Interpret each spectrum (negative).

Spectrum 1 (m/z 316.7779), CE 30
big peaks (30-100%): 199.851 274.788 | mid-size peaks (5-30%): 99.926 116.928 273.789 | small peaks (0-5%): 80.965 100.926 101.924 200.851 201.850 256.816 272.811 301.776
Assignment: Reads as inorganic or metal-containing ion. It comes off at 7.5 min.

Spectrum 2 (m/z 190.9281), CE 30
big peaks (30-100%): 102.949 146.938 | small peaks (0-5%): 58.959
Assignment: Reads as inorganic or metal-containing ion. It comes off at 7.5 min.

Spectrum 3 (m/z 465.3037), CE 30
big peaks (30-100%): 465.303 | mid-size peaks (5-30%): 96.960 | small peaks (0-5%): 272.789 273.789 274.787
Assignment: Likely formula C27H46O4S ([M-H]-, ion C27H45O4S-). It comes off at 7.5 min.
Ranked candidates for C27H46O4S [M-H]-: 7% CC(C)=CCCC(C)C1CCC2C3CCC4CC(OS(=O)(=O)O)CCC4(C)C3CCC12C (in silico); 4% CC(CCC(C)(C)C)C1CCC2C3CC=C4CC(OS(=O)(=O)O)CCC4(C)C3CCC12C; 89% something else

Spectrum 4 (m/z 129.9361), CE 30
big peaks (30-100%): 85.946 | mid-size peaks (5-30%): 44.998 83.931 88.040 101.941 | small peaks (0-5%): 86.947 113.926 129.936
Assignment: Reads as inorganic or metal-containing ion. It comes off at 7.5 min.

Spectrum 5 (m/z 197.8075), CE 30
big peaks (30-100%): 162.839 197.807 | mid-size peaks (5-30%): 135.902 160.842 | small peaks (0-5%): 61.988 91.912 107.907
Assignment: Reads as inorganic or metal-containing ion. It comes off at 7.5 min.

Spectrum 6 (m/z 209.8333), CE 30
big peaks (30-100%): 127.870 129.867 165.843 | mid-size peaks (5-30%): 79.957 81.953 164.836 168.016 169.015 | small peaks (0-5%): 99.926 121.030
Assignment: Reads as inorganic or metal-containing ion. It comes off at 7.5 min.

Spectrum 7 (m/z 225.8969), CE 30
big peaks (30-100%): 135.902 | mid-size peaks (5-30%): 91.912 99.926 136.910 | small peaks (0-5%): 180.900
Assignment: Reads as inorganic or metal-containing ion. It comes off at 7.5 min.

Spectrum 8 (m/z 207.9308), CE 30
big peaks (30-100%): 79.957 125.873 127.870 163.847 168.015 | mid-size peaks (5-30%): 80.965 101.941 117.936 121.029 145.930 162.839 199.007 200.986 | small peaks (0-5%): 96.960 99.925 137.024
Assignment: Reads as inorganic or metal-containing ion. The spectrum may be mixed. It comes off at 7.5 min.

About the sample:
Species: Mus musculus
MS platform: Thermo Orbitrap Exploris 120
Preparation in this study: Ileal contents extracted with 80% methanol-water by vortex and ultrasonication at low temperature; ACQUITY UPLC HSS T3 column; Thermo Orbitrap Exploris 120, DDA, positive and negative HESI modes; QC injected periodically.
Sample: time: 8 weeks; extract: 80% methanol-water; material: ileal contents; dose: 12 mg/kg; treatment: sodium fluoride (gavage); strain: C57BL/6J
Project: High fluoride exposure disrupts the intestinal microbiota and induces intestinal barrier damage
